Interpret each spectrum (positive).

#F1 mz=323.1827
strong (>30%): 163.1108 [C11H15O+ loss of C7H12O4] 323.1833 [C18H27O5+ precursor]
medium (5-30%): 101.0593 [C5H9O2+] 149.0589 [C9H9O2+ loss of C9H18O3] 161.0799 [C7H13O4+ loss of C11H14O] 267.1213 [C14H19O5+ loss of C4H8]
weak (<5%): 107.0486 [C7H7O+] 159.0796 205.1211
Result: Tentative composition C18H27O5+. Observed at 642 s.
Structure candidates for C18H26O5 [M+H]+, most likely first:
- 0.14 CC(C)(C)c1cc(CCC(=O)OCC2(CO)COC2)ccc1O (in silico)
- 0.86 not listed

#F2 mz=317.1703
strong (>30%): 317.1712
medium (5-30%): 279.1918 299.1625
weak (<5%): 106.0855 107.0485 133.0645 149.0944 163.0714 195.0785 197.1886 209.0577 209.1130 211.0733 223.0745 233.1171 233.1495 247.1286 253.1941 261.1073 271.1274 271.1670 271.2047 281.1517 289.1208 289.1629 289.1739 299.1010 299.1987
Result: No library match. No confident formula. Precursor loses C4H8 to 261.1073. By mass alone: 107.0485 C7H7O+, 106.0855 C4H12NO2+. Observed at 602 s.

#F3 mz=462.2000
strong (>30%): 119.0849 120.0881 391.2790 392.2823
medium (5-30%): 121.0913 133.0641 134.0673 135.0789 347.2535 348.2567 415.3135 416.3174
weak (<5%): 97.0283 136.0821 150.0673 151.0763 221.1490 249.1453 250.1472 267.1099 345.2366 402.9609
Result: Tentative composition C26H28N3O5+. A better scan would help confirm this. Observed at 775 s.

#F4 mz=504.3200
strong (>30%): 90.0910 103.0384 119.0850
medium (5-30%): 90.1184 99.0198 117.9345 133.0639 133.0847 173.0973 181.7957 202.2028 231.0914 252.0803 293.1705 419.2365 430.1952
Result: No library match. Ranked ion formulas (unconfirmed): C29H47NO4P+ 0.17. By mass alone: 119.0850 C9H11+, 103.0384 C4H7O3+, 90.0910 C4H12NO+. Observed at 639 s.

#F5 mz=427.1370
strong (>30%): 149.0225 [C8H5O3+] 193.0485 [C10H9O4+] 217.0847 [C13H13O3+] 341.0635 [C18H13O7+ loss of C5H10O] 359.0738 [C18H15O8+ loss of C5H8]
medium (5-30%): 199.0743 [C13H11O2+] 261.1106 [C15H17O4+ loss of C8H6O4]
weak (<5%): 133.0641 212.1635 427.1370 [C23H23O8+ precursor]
Result: C23H23O8+; most likely C23H22O8 as [M+H]+. No structure assigned. Observed at 732 s.

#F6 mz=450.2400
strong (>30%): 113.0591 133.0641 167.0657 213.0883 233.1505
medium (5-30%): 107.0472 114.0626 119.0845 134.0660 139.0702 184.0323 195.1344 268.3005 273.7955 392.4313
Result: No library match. No confident formula. By mass alone: 119.0845 C9H11+, 113.0591 C6H9O2+. Observed at 615 s.

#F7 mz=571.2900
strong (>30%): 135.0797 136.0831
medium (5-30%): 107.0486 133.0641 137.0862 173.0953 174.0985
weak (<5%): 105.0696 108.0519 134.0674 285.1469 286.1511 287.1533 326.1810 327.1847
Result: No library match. No confident formula. By mass alone: 135.0797 C9H11O+, 107.0486 C7H7O+. Observed at 773 s.

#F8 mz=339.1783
strong (>30%): 165.0537 [C9H9O3+ loss of C9H18O3] 179.1058 [C11H15O2+ loss of C7H12O4] 339.1775 [C18H27O6+ precursor]
medium (5-30%): 101.0593 [C5H9O2+] 133.0641 [C9H9O+] 161.0799 [C7H13O4+ loss of C11H14O2] 221.1161 [C13H17O3+ loss of C5H10O3] 245.0351 283.1161 [C14H19O6+ loss of C4H8]
weak (<5%): 95.0852 97.1007 109.1006 121.1006 123.0435 [C7H7O2+] 123.1162 135.1159 149.1315 169.0851 175.0745 193.1213 [C12H17O2+ loss of C6H10O4] 195.1370 211.0742 321.1468 321.1853
Result: Tentative composition C18H27O6+. This spectrum alone may not be enough to confirm it. Observed at 657 s.
Structure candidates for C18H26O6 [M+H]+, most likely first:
- 0.13 bis(3-hydroxy-2,2-dimethylpropyl) benzene-1,4-dicarboxylate, CC(C)(CO)COC(=O)c1ccc(C(=O)OCC(C)(C)CO)cc1
- 0.09 bis(5-hydroxypentyl) benzene-1,4-dicarboxylate, O=C(OCCCCCO)c1ccc(C(=O)OCCCCCO)cc1
- 0.78 not listed

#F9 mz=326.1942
strong (>30%): 208.1685 [C13H22NO+ loss of C4H6O4] 209.1718 226.1790 [C13H24NO2+ loss of C4H4O3] 227.1824 308.2571
medium (5-30%): 100.1115 165.0895 [C10H13O2+ loss of C7H15NO3] 166.0934 180.1725 207.0998 [C12H15O3+ loss of C5H13NO2] 209.1134 241.1046 255.1547 270.1311 298.0110 307.1689 308.1326 308.1720 309.2601 311.9367
weak (<5%): 133.0644 [C9H9O+ loss of C8H19NO4] 179.8436 181.1425 210.1161 237.1590 269.1312 279.1798 297.0103
Result: The ion is C17H28NO5+. A better scan would help confirm this. Observed at 597 s.

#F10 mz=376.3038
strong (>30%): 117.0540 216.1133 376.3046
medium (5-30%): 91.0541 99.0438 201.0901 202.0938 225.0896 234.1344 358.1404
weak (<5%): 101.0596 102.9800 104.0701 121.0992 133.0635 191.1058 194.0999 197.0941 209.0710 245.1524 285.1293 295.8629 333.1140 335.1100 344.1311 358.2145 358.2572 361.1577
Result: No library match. No confident formula. By mass alone: 117.0540 C5H9O3+, 99.0438 C5H7O2+, 91.0541 C7H7+. Observed at 728 s.

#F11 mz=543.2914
strong (>30%): 135.0797 [C9H11O+] 173.0951 [C12H13O+] 209.1160 [C12H17O3+]
medium (5-30%): 111.0435 [C6H7O2+] 129.0538 [C6H9O3+]
weak (<5%): 101.0593 191.1054 293.1517
Result: Tentative composition C31H43O8+. Observed at 662 s.

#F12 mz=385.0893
strong (>30%): 385.0898 [C20H17O8+ precursor]
medium (5-30%): 193.0472 341.0640 [C18H13O7+ loss of C2H4O] 359.0743 [C18H15O8+ loss of C2H2]
weak (<5%): 142.9369 308.3343
Result: Tentative composition C20H17O8+. Observed at 609 s.
Structure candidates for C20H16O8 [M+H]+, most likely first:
- 0.11 COc1cc(O)c2c(=O)c3c(OC)cc4c(c3oc2c1OC)C1C=COC1O4
- 0.89 not listed

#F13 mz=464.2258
strong (>30%): 107.0485 [C7H7O+] 135.0796 [C9H11O+] 209.1162 [C12H17O3+] 213.0896 [C14H13O2+] 237.1108 [C13H17O4+] 247.0505 259.0520 297.1206
medium (5-30%): 103.0386 [C4H7O3+] 133.0631 175.9760 184.0712 [C9H12O4+•] 219.1764 221.1493 238.1370 261.8210 266.3312 345.8913 353.0927 363.2152 [C21H31O5+ loss of C3H3NO3] 393.2604 394.2619 404.2877 421.2920 422.2942 429.2234 447.3568 452.4668
Result: Tentative composition C24H34NO8+. Observed at 618 s.
Structure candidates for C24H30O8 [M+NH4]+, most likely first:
- 0.13 CC(=O)OCC(O)COc1ccc(C(C)(C)c2ccc(OCC(O)COC=O)cc2)cc1 (in silico)
- 0.87 not listed

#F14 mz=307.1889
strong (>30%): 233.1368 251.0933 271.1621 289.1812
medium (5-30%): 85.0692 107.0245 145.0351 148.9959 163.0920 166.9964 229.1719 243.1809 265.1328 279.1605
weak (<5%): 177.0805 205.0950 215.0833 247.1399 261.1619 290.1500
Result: The ion is C18H27O4+. A better scan would help confirm this. Much of the strong signal is not assigned to this ion. Observed at 725 s.

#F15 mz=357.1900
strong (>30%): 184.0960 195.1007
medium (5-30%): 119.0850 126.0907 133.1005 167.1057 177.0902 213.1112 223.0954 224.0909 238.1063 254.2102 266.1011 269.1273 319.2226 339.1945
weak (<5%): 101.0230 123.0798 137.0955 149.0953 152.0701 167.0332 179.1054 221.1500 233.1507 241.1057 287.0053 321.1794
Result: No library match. No confident formula. By mass alone: 133.1005 C10H13+, 126.0907 C7H12NO+, 119.0850 C9H11+. Observed at 656 s.

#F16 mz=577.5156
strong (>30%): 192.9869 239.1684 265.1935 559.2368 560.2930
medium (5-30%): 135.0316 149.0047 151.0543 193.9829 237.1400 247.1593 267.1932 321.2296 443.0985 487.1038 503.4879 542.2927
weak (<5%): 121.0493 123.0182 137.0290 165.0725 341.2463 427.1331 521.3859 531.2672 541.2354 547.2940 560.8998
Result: The ion is C37H69O4+. A better scan would help confirm this. Observed at 618 s.

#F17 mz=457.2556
strong (>30%): 119.0851 [C9H11+] 133.1006 [C10H13+] 161.1318 [C12H17+]
weak (<5%): 121.1006 135.0798 [C9H11O+] 173.0954 175.1109
Result: Tentative composition C27H37O6+. A better scan would help confirm this. Observed at 777 s.

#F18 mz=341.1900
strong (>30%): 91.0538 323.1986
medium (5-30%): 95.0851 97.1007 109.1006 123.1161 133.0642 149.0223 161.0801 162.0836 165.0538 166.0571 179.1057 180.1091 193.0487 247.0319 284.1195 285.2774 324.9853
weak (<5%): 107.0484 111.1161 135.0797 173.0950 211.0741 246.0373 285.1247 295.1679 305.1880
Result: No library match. No confident formula. By mass alone: 161.0801 C7H13O4+, 123.1161 C9H15+, 109.1006 C8H13+, 97.1007 C7H13+, 95.0851 C7H11+, 91.0538 C7H7+. Observed at 658 s.

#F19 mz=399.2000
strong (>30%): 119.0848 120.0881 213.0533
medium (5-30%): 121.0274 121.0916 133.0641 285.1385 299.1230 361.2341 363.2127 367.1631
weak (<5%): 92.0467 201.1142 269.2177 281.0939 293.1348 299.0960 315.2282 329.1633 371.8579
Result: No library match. Ranked ion formulas (unconfirmed): C21H27N4O4+ 0.19. By mass alone: 119.0848 C9H11+. Observed at 647 s.

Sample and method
Source: Homo sapiens
Instrument: LTQ Orbitrap Velos
Preparation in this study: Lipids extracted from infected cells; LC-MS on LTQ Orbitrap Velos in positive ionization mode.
Material: cells
Time: 0 h post-infection
Method: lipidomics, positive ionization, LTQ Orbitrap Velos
Strain: 2B4
Dose: MOI 5
Treatment: icSARS-CoV infection
Project: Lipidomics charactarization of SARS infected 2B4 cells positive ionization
Keywords: proteomics
